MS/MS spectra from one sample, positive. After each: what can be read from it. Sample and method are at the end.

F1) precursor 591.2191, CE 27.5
591.2188 (999, precursor), 163.0390 (524, C9H7O3+), 297.0759 (450, C17H13O5+), 411.1551 (443, C22H23N2O6+), 98.0606 (400, C5H8NO+), 135.0442 (273, C8H7O2+), 187.0391 (267, C11H7O3+), 115.0870 (247, C5H11N2O+), 72.0816 (181, C4H10N+), 136.0520 (148, C8H8O2+•)
Call: Ion C28H35N2O12+, likely [M+H]+ of C28H34N2O12; structure open.

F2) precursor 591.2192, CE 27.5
591.2190 (999, precursor), 98.0606 (630, C5H8NO+), 115.0870 (456, C5H11N2O+), 163.0390 (440, C9H7O3+), 72.0816 (293, C4H10N+), 411.1551 (275, C22H23N2O6+), 70.0660 (186, C4H8N+), 234.1124 (174, C13H16NO3+), 135.0442 (131, C8H7O2+), 297.0755 (129, C17H13O5+)
Call: Ion C28H35N2O12+, likely [M+H]+ of C28H34N2O12; structure open.

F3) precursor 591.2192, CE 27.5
591.2181 (999, precursor), 163.0390 (577, C9H7O3+), 411.1550 (443, C22H23N2O6+), 297.0758 (436, C17H13O5+), 98.0606 (394, C5H8NO+), 187.0391 (300, C11H7O3+), 135.0442 (294, C8H7O2+), 115.0869 (283, C5H11N2O+), 72.0816 (228, C4H10N+), 136.0520 (184, C8H8O2+•)
Call: Ion C28H35N2O12+, likely [M+H]+ of C28H34N2O12; structure open.

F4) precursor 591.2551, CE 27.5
177.0547 (999, C10H9O3+), 265.1546 (519, C14H21N2O3+), 145.0284 (107, C9H5O2+), 72.0816 (65, C4H10N+), 248.1279 (64, C14H18NO3+)
Call: Ion formula probably C29H39N2O11+.

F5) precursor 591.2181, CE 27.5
295.0601 (999, C17H11O5+), 591.2187 (655, precursor), 72.0816 (467, C4H10N+), 411.1552 (116, C22H23N2O6+), 251.0700 (83, C16H11O3+), 269.0807 (78, C16H13O4+), 187.0390 (60, C11H7O3+)
Call: Ion formula probably C28H35N2O12+.

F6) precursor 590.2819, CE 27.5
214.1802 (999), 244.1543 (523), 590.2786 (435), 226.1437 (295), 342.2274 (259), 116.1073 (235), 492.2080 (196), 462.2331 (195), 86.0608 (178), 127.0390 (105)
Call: Formula candidates: C27H44NO13+ (94% of fragment height). Under C27H44NO13+: assigned ions: 492.2080 C21H34NO12+, 462.2331 C21H36NO10+, 342.2274 C18H32NO5+, 244.1543 C12H22NO4+, 226.1437 C12H20NO3+, 214.1802 C12H24NO2+, 127.0390 C6H7O3+.

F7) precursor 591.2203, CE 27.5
591.2184 (999, precursor), 98.0606 (439, C5H8NO+), 115.0870 (271, C5H11N2O+), 163.0390 (264, C9H7O3+), 72.0816 (233, C4H10N+), 297.0764 (153, C17H13O5+), 187.0391 (135, C11H7O3+), 411.1564 (121, C22H23N2O6+), 135.0441 (118, C8H7O2+), 70.0660 (117, C4H8N+)
Call: Ion C28H35N2O12+, likely [M+H]+ of C28H34N2O12; structure open.

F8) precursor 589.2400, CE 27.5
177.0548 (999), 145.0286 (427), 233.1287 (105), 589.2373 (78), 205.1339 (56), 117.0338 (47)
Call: Formula candidates: C29H37N2O11+ (97% of fragment height).

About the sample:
Study organism: Selaginella moellendorffii
Instrument: Q Exactive
Title: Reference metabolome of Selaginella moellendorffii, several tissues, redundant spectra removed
